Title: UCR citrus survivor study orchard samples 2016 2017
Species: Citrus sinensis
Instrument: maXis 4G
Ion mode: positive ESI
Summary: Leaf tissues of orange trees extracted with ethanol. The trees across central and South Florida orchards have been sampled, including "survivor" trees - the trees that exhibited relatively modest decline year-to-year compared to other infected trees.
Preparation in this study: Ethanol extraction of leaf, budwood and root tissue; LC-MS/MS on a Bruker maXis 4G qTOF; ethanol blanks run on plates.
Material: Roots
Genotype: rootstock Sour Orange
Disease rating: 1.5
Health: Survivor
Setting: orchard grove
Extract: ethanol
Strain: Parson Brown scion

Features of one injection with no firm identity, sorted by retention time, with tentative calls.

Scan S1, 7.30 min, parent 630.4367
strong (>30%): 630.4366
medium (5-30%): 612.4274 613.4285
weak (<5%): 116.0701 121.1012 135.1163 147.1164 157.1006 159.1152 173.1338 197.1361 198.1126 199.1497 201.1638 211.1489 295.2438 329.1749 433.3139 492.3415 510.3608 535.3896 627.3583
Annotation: Mass differences fit H2O to 612.4274. By mass alone: 157.1006 C12H13+, 147.1164 C11H15+, 135.1163 C10H15+, 121.1012 C9H13+, 116.0701 C5H10NO2+. Formula: undetermined. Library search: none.

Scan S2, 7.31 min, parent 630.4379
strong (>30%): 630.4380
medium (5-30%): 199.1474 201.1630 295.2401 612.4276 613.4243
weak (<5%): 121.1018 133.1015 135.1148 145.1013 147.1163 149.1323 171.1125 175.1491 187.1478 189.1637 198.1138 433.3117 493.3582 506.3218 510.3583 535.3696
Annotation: Mass differences fit H2O to 612.4276. By mass alone: 171.1125 C8H15N2O2+, 149.1323 C11H17+, 147.1163 C11H15+, 145.1013 C11H13+, 133.1015 C10H13+. Formula: undetermined. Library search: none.

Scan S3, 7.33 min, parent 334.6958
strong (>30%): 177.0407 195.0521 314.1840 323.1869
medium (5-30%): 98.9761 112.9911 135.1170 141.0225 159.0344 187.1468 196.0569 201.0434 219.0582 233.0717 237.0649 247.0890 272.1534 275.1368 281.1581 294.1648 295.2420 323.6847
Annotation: Formula: undetermined. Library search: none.

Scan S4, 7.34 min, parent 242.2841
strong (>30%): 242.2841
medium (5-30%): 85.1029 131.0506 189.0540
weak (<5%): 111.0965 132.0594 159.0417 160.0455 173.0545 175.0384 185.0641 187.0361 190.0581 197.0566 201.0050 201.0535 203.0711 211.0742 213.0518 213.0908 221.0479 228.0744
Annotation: Composition C16H36N+; not identified further. This scan alone may not settle the call.

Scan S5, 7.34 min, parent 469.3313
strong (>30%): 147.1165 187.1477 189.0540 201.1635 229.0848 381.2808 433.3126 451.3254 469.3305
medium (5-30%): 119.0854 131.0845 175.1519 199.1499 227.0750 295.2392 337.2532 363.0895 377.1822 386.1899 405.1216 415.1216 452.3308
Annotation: Composition C30H45O4+; not identified further. This scan alone may not settle the call.

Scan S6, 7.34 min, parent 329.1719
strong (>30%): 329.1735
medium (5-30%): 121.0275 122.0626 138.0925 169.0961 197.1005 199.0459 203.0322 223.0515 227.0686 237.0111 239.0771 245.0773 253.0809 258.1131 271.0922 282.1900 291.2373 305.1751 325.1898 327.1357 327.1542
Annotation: Best ion formula, uncertain: C18H26NaO4+.

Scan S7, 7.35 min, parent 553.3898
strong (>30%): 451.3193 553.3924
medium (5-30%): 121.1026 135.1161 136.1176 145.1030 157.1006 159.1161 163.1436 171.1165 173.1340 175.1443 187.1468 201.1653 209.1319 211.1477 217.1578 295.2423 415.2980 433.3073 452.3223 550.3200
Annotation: By mass alone: 171.1165 C13H15+, 163.1436 C7H19N2O2+, 159.1161 C12H15+, 157.1006 C12H13+, 135.1161 C10H15+. Formula: undetermined. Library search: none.

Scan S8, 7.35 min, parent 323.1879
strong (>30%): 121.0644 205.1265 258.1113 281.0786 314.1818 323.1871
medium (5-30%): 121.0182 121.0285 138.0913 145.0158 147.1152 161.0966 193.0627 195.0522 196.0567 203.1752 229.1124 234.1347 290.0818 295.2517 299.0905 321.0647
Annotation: By mass alone: 138.0913 C8H12NO+. Formula: undetermined. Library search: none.
